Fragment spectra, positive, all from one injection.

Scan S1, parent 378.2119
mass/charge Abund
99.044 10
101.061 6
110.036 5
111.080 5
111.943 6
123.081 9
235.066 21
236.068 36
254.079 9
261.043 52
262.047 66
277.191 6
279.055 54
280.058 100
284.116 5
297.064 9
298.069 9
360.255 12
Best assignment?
Fragments with one fitting formula: 123.081 C8H11O+, 99.044 C5H7O2+. No confident formula. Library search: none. tR 29.9 min.

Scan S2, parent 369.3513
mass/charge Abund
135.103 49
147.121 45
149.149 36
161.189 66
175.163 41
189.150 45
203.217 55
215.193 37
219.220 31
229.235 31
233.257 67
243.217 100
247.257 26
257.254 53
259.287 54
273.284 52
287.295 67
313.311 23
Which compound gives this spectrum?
Composition C27H45+; not identified further. This scan alone may not settle the call. Some main peaks are unassigned, so the spectrum may be mixed. tR 29.7 min.

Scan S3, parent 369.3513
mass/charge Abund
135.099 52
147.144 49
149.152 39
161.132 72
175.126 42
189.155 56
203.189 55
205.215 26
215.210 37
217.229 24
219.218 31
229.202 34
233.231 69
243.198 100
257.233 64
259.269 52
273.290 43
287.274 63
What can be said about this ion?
Tentative composition C27H45+. This scan alone may not settle the call. Some main peaks are unassigned, so the spectrum may be mixed. tR 29.4 min.

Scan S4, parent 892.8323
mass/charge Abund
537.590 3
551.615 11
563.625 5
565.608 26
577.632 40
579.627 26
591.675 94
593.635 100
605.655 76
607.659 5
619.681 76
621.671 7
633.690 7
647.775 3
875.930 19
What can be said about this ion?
Tentative composition C56H110NO6+. This scan alone may not settle the call. tR 29.1 min.

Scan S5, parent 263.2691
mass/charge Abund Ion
104.992 21
132.139 100 C7H18NO+
245.153 2
245.227 3
Annotation?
Tentative composition C14H35N2O2+. Estimated probability 0.74. tR 30.0 min.

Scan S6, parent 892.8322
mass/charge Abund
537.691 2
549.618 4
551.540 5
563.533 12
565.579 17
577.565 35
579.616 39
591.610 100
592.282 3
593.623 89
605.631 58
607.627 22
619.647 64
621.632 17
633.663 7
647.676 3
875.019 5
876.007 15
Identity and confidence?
Tentative composition C56H110NO6+. tR 29.3 min.

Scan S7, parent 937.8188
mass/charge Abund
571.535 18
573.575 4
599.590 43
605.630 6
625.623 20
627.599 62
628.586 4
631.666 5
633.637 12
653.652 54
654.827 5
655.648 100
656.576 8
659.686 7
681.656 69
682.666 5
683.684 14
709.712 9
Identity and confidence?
Composition C59H110NaO6+; not identified further. This scan alone may not settle the call. tR 29.5 min.

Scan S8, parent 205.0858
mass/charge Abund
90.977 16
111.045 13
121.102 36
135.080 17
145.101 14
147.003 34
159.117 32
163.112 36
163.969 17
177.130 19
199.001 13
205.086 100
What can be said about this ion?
Tentative composition C12H13O3+. tR 29.6 min.

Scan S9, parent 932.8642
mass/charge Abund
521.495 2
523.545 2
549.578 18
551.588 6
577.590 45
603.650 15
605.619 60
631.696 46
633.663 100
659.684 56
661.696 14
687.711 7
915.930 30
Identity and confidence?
Tentative composition C59H114NO6+. tR 29.5 min.

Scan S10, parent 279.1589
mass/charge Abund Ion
121.847 3
131.923 2
149.024 100 C8H5O3+
200.927 2
Which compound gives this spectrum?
C16H23O4+; most likely C16H22O4 as [M+H]+. No structure assigned. Estimated probability 0.77. tR 29.4 min.
Structure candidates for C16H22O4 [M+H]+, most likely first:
Dibutyl phthalate, CCCCOC(=O)c1ccccc1C(=O)OCCCC, p=0.27
Diisobutyl phthalate, CC(C)COC(=O)c1ccccc1C(=O)OCC(C)C, p=0.07
Octyl hydrogen phthalate, CCCCCCCCOC(=O)c1ccccc1C(=O)O, p=0.06
other, p=0.60

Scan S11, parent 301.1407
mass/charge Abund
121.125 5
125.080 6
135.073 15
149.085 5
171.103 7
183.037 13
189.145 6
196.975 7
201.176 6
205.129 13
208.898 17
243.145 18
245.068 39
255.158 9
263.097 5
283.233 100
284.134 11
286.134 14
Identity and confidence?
Tentative composition C16H22NaO4+. This scan alone may not settle the call. Some main peaks are unassigned, so the spectrum may be mixed. tR 29.2 min.

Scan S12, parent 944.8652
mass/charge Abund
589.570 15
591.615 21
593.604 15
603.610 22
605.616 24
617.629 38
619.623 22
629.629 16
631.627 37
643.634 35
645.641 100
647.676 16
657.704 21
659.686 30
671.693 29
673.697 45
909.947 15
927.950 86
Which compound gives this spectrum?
Tentative composition C60H114NO6+. This scan alone may not settle the call. tR 29.3 min.

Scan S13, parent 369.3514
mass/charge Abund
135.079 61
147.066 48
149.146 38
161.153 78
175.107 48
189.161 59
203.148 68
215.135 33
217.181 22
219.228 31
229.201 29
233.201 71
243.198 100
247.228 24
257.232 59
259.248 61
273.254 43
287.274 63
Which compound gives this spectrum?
Tentative composition C27H45+. This scan alone may not settle the call. Some main peaks are unassigned, so the spectrum may be mixed. tR 29.1 min.

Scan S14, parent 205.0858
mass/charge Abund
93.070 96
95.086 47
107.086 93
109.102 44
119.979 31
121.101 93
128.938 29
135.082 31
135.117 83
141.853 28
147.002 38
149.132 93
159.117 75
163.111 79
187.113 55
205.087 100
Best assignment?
Tentative composition C12H13O3+. This scan alone may not settle the call. tR 29.4 min.

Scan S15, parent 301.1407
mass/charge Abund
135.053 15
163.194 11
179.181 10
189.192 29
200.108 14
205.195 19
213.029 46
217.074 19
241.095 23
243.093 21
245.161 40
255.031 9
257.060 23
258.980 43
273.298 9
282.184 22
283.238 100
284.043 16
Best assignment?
Tentative composition C16H22NaO4+. This scan alone may not settle the call. Some main peaks are unassigned, so the spectrum may be mixed. tR 29.5 min.

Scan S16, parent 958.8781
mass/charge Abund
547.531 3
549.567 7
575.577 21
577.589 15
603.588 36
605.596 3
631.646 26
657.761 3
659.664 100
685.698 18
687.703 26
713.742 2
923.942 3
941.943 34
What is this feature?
Composition C61H116NO6+; not identified further. This scan alone may not settle the call. tR 29.4 min.

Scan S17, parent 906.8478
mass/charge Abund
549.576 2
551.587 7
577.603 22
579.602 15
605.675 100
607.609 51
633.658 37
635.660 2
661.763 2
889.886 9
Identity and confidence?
Composition C57H112NO6+; not identified further. This scan alone may not settle the call. tR 29.6 min.

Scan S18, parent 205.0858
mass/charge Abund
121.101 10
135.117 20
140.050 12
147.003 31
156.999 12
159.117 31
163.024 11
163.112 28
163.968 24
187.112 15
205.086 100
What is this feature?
Tentative composition C12H13O3+. This scan alone may not settle the call. tR 29.7 min.

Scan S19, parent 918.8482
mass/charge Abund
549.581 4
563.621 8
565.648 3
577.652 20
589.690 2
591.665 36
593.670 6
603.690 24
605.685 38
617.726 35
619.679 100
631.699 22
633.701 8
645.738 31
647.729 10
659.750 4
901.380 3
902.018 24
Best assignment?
Tentative composition C58H112NO6+. tR 29.1 min.

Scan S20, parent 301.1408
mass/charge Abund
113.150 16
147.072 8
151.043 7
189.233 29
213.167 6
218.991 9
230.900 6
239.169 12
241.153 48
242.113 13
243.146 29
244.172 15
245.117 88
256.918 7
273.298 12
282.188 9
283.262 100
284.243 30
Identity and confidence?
Tentative composition C16H22NaO4+. This scan alone may not settle the call. tR 29.7 min.

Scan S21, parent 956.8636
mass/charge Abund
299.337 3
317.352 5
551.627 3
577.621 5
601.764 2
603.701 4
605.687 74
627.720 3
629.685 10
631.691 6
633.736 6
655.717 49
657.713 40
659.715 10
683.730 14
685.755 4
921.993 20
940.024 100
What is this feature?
Tentative composition C61H114NO6+. tR 29.1 min.

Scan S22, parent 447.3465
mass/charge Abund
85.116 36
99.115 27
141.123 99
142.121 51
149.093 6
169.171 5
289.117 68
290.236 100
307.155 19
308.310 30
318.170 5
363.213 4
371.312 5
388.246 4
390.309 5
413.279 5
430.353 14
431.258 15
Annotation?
Tentative composition C28H47O4+. This scan alone may not settle the call. Some main peaks are unassigned, so the spectrum may be mixed. tR 29.8 min.

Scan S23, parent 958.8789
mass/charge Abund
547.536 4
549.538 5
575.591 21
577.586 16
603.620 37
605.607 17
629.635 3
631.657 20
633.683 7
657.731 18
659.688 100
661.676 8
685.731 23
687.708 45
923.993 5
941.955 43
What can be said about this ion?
Composition C61H116NO6+; not identified further. This scan alone may not settle the call. tR 29.6 min.

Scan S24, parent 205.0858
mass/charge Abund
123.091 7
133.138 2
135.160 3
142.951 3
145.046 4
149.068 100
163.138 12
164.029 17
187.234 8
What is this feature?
Tentative composition C12H13O3+. This scan alone may not settle the call. Some main peaks are unassigned, so the spectrum may be mixed. tR 29.7 min.

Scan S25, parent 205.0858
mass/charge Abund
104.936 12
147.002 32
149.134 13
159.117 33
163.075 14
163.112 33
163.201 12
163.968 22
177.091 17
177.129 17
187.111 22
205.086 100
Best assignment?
Tentative composition C12H13O3+. This scan alone may not settle the call. tR 29.9 min.

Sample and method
Sample origin: Homo sapiens
MS platform: LTQ Orbitrap Velos
Study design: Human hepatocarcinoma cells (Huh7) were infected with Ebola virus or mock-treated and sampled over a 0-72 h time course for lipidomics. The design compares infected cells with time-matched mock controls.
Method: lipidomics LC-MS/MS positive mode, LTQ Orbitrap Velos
Time: 8 h
Treatment: Ebola virus infection
Material: hepatocarcinoma cell line cells
Extract: chloroform/methanol lipid phase (MPLEx)
Title: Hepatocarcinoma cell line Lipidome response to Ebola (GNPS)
Tags: omics, lipidomics, Ebola
